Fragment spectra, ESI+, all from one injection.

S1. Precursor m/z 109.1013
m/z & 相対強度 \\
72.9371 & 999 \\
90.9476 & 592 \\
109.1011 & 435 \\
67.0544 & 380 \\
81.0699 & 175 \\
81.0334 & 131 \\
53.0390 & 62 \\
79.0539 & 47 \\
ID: Ion formula probably C8H13+. This spectrum alone may not be enough to confirm it. Much of the strong signal is not assigned to this ion. Retention 51 s.

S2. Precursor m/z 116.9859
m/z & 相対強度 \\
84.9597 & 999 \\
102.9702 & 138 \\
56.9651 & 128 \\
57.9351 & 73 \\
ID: Reads as inorganic or metal-containing ion. (p = 0.80). Retention 52 s.

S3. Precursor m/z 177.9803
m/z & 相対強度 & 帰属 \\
131.9742 & 999 & C3H2NO3S+ \\
113.9636 & 974 & C3NO2S+ \\
159.9689 & 316 & C4H2NO4S+ \\
163.9770 & 310 &  \\
141.9588 & 264 & C4NO3S+ \\
155.9745 & 259 &  \\
145.9664 & 247 &  \\
149.9848 & 237 & C3H4NO4S+ \\
72.9370 & 223 &  \\
132.9585 & 208 & C3HO4S+ \\
121.1009 & 191 &  \\
159.9462 & 179 & C4O5S+• \\
115.9794 & 178 & C3H2NO2S+ \\
90.9477 & 177 &  \\
128.9507 & 175 &  \\
84.9595 & 166 &  \\
145.9901 & 159 &  \\
102.9481 & 156 &  \\
ID: Ion formula probably C4H4NO5S+. (p = 0.80). Retention 53 s.

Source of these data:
Mass spectrometer: Q Exactive
Study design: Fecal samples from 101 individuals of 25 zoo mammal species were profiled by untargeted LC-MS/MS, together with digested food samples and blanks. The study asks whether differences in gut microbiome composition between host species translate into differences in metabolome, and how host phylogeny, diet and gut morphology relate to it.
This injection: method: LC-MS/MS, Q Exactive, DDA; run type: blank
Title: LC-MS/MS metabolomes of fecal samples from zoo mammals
